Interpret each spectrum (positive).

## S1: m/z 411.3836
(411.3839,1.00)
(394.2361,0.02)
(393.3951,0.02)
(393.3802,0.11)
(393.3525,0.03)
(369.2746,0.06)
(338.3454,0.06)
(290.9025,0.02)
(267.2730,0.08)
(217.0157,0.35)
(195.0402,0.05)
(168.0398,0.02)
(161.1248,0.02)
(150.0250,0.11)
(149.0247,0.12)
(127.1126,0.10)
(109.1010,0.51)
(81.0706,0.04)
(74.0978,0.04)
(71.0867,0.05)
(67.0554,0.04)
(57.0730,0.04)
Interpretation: Tentative composition C26H51O3+. Another ion of the same compound would help confirm this. Retention time: 4.7 min.

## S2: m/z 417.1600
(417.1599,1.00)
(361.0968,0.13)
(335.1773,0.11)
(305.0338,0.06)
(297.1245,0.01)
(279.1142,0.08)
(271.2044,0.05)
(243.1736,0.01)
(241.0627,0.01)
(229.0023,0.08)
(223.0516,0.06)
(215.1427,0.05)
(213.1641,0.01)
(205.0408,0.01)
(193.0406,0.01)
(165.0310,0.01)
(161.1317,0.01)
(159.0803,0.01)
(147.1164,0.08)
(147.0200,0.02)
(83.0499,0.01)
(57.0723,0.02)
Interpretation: Likely CC(C)(C)c1ccc(OP2OCC3(COP(O)OC3)CO2)c(C(C)(C)C)c1 (C19H30O6P2, [M+H]+). Estimated probability 0.79. Retention time: 4.7 min.
Fragment ions: 417.1599: C19H31O6P2+ precursor; 361.0968: C15H23O6P2+ loss of C4H8; 335.1773: C19H28O3P+ loss of H3O3P; 305.0338: C11H15O6P2+; 279.1142: C15H20O3P+; 243.1736: C17H23O+; 229.0023: C5H11O6P2+; 223.0516: C11H12O3P+; 215.1427: C15H19O+; 213.1641: C16H21+; 161.1317: C12H17+; 159.0803: C11H11O+; 147.1164: C11H15+; 147.0200: C5H8O3P+; 83.0499: C5H7O+
Structure candidates for C19H30O6P2 [M+H]+, most likely first: 79% CC(C)(C)c1ccc(OP2OCC3(COP(O)OC3)CO2)c(C(C)(C)C)c1; 21% not listed

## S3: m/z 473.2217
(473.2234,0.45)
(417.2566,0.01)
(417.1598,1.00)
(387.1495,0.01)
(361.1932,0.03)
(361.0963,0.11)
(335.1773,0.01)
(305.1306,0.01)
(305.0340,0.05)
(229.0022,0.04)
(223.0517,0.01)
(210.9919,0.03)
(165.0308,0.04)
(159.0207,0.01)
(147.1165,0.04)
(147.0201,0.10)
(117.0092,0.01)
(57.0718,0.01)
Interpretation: Mass differences fit C4H8 to 417.1598. Candidate ion formulas, none certain: C23H39O6P2+ (94% of fragment height). Retention time: 4.7 min.

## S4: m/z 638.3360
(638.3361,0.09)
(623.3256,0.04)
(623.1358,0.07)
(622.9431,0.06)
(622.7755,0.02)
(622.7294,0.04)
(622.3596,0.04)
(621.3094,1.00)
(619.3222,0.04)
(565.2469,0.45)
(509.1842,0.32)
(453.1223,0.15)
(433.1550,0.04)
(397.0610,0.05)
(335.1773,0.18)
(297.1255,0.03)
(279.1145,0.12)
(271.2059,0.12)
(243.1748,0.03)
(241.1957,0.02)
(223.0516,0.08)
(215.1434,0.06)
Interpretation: Tentative composition C33H54NO7P2+. Estimated probability 0.59. Retention time: 4.8 min.
Fragment ions: 638.3361: C33H54NO7P2+ precursor; 621.3094: C33H51O7P2+ loss of NH3; 565.2469: C29H43O7P2+ loss of C4H11N; 509.1842: C25H35O7P2+; 453.1223: C21H27O7P2+; 397.0610: C17H19O7P2+; 279.1145: C15H20O3P+; 271.2059: C19H27O+; 223.0516: C11H12O3P+; 215.1434: C15H19O+
Structure candidates for C33H50O7P2 [M+NH4]+, most likely first: 39% CC(C)(C)c1ccc(OP2OCC3(CO2)COP(=O)(Oc2ccc(C(C)(C)C)cc2C(C)(C)C)OC3)c(C(C)(C)C)c1; 61% not listed

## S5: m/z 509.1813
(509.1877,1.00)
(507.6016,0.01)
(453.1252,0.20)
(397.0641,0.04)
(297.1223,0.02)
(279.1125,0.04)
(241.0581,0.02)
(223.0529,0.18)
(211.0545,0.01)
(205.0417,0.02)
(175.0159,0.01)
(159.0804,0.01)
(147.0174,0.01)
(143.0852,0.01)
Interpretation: Likely metal adduct ion. Estimated probability 0.66. Retention time: 4.8 min.

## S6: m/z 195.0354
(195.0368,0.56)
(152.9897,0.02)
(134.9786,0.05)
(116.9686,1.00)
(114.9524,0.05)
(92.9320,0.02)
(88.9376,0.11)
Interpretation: Likely inorganic or metal-containing ion. Estimated probability 0.80. Retention time: 5.0 min.

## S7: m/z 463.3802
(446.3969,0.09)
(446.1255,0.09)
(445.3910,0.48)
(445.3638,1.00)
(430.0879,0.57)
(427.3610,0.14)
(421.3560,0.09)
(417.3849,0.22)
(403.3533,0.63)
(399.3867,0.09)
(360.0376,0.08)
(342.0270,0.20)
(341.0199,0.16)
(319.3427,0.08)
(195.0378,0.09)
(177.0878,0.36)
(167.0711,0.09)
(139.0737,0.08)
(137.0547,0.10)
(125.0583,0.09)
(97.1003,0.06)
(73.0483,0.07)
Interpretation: Mass differences fit 2 H2O to 427.3610. Small ions: 97.1003 C7H13+. Retention time: 5.2 min.

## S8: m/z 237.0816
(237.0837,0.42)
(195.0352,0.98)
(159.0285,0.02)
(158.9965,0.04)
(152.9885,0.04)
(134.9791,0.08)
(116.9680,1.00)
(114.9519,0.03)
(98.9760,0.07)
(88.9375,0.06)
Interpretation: Reads as calcium adduct ion (CaC8H21O3S+). Estimated probability 0.93. Retention time: 5.2 min.

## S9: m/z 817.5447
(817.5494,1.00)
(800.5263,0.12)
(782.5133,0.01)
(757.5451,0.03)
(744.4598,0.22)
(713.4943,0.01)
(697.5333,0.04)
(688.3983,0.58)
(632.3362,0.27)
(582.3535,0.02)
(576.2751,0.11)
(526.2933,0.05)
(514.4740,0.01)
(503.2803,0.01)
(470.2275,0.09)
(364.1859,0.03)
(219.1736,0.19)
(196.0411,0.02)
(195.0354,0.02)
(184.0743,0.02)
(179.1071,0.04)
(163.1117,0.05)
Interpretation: Tentative composition C48H73N4O7+. A better scan would help confirm this. Estimated probability 0.64. Retention time: 5.2 min.
Fragment ions: 817.5494: C48H73N4O7+ precursor; 744.4598: C44H62N3O7+ loss of C4H11N; 697.5333: C46H69N2O3+; 688.3983: C40H54N3O7+; 632.3362: C36H46N3O7+; 470.2275: C25H32N3O6+; 364.1859: C18H26N3O5+; 219.1736: C15H23O+; 179.1071: C11H15O2+; 163.1117: C11H15O+

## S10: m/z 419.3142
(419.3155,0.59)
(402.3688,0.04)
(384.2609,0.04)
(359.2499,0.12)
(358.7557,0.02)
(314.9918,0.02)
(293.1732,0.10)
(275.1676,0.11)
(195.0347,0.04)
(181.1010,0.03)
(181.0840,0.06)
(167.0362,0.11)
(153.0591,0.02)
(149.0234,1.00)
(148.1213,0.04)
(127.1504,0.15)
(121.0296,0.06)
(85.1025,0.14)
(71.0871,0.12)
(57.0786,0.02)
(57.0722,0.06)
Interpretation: [M+H]+ of C26H42O4; a weak lead is Diisononyl phthalate, CC(C)CCCCCCOC(=O)c1ccccc1C(=O)OCCCCCCC(C)C or something close to it. This spectrum alone may not be enough to confirm it. Estimated probability 0.58. Retention time: 5.2 min.
Fragment ions: 419.3155: C26H43O4+ precursor; 293.1732: C17H25O4+; 149.0234: C8H5O3+
Structure candidates for C26H42O4 [M+H]+, most likely first: 40% Diisononyl phthalate, CC(C)CCCCCCOC(=O)c1ccccc1C(=O)OCCCCCCC(C)C; 6% Bis(3,5,5-trimethylhexyl) phthalate, CC(CCOC(=O)c1ccccc1C(=O)OCCC(C)CC(C)(C)C)CC(C)(C)C; 54% not listed

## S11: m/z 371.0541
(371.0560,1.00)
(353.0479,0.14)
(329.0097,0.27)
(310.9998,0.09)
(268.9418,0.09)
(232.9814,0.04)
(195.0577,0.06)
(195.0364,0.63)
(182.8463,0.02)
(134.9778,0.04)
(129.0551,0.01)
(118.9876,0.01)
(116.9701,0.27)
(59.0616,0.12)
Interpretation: Likely metal adduct ion. A better scan would help confirm this. Estimated probability 0.75. Retention time: 5.3 min.

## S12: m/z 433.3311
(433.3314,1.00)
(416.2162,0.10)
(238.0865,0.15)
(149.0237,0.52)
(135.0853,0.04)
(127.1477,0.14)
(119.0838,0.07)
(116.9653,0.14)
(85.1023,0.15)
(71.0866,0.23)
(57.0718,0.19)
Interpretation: Likely formula C27H44O4 ([M+H]+, ion C27H45O4+). Class: Benzene and substituted derivatives. Estimated probability 0.79. Retention time: 5.3 min.
Fragment ions: 433.3314: C27H45O4+ precursor; 149.0237: C8H5O3+; 127.1477: C9H19+; 71.0866: C5H11+

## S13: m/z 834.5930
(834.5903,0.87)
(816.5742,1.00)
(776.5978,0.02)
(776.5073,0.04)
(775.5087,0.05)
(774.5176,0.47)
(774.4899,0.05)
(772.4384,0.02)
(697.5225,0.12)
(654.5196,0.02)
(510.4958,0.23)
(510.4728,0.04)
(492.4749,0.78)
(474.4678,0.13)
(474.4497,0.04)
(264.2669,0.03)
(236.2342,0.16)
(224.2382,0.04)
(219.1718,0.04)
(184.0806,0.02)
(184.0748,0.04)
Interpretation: Composition C44H84NO13+; not identified further. Retention time: 5.3 min.

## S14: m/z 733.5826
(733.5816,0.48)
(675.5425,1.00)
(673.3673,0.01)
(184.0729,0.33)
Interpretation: Tentative composition C40H82N2O7P+. Estimated probability 0.78. Retention time: 5.3 min.
Fragment ions: 733.5816: C40H82N2O7P+ precursor; 675.5425: C37H76N2O6P+ loss of C3H6O; 184.0729: C5H15NO4P+

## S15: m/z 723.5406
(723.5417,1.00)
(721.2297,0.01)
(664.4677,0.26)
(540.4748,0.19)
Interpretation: A weak lead: SM 34:2;O2, C39H77N2O6P, [M+Na]+. Estimated probability 0.56. Retention time: 5.4 min.
Fragment ions: 723.5417: C39H77N2NaO6P+ precursor; 664.4677: C36H68NNaO6P+ loss of C3H9N

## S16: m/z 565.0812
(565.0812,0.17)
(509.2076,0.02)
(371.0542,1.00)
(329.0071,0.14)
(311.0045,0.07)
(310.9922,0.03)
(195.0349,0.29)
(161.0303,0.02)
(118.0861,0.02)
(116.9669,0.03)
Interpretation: Candidate ion formulas, none certain: C27H22N2O8PS+ (95% of fragment height). Retention time: 5.5 min.

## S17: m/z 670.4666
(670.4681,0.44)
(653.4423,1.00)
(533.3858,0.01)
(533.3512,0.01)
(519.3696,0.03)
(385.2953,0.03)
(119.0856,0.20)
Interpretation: Likely formula C40H60O7 ([M+NH4]+, ion C40H64NO7+). Estimated probability 0.79. Retention time: 5.5 min.
Fragment ions: 670.4681: C40H64NO7+ precursor; 653.4423: C40H61O7+ loss of NH3; 119.0856: C9H11+
Structure candidates for C40H60O7 [M+NH4]+, most likely first: 30% CCCCCCCCCCCCCCCCCC(=O)OCC(O)C1OC(c2ccc(C)cc2)OC2COC(c3ccc(C)cc3)OC21; 3% CCCCCCCCCCCCCCCCCC(=O)OCC(O)C1OC(c2ccc(C)c(C)c2)OC2COC(c3ccccc3)OC21 (in silico); 3% CCCCCCCCCCCCCCCC(=O)OCC(O)C1OC(c2ccc(CC)cc2)OC2COC(c3ccc(CC)cc3)OC21 (in silico); 64% not listed

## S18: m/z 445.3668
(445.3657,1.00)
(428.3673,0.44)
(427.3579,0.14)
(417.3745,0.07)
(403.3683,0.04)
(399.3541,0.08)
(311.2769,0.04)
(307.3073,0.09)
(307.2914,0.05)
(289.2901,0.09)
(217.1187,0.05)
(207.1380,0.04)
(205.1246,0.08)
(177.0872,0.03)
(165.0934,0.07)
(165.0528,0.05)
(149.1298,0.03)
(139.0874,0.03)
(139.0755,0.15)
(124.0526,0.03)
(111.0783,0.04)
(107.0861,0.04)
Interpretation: Tentative composition C29H49O3+. Estimated probability 0.89. Retention time: 5.6 min.
Fragment ions: 445.3657: C29H49O3+ precursor; 428.3673: C29H48O2+•; 427.3579: C29H47O2+ loss of H2O; 417.3745: C28H49O2+ loss of CO; 289.2901: C21H37+; 207.1380: C13H19O2+; 139.0755: C8H11O2+; 107.0861: C8H11+

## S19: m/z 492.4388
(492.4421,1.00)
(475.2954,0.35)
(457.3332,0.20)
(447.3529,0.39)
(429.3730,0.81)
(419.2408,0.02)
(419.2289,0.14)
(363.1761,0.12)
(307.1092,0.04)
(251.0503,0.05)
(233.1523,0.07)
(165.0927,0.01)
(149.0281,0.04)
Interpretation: Tentative composition C31H58NO3+. Retention time: 5.6 min.

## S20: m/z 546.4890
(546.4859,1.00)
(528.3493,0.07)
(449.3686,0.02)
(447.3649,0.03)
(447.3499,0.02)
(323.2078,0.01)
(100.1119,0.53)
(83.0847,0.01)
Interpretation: Small ions: 100.1119 C6H14N+. Candidate ion formulas, none certain: C35H64NO3+ (50% of fragment height). Retention time: 5.6 min.

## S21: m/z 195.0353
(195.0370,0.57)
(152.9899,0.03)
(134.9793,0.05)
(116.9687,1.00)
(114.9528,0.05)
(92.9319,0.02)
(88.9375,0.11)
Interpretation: Likely inorganic or metal-containing ion. Estimated probability 0.80. Retention time: 5.6 min.

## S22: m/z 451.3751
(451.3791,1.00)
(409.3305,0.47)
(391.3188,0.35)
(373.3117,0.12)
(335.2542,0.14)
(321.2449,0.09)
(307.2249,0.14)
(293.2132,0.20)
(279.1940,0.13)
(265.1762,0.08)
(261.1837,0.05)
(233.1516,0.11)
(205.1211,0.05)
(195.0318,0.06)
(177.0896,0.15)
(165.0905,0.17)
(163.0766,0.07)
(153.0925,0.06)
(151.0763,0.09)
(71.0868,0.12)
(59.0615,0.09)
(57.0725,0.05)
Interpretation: Tentative composition C28H51O4+. A better scan would help confirm this. Estimated probability 0.70. Retention time: 5.7 min.
Fragment ions: 451.3791: C28H51O4+ precursor; 409.3305: C25H45O4+ loss of C3H6; 391.3188: C25H43O3+ loss of C3H8O; 373.3117: C25H41O2+ loss of C3H10O2; 307.2249: C19H31O3+; 279.1940: C17H27O3+; 205.1211: C13H17O2+; 165.0905: C10H13O2+; 151.0763: C9H11O2+

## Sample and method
Organism or sample type: Homo sapiens
Study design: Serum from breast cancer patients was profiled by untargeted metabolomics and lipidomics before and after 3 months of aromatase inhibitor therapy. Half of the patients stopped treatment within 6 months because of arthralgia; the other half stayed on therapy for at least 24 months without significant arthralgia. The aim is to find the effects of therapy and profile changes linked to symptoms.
Sample: treatment: aromatase inhibitor therapy; clinical group: stopped therapy within 6 months due to arthralgia; material: serum; method: positive mode; time: 3 months
Study: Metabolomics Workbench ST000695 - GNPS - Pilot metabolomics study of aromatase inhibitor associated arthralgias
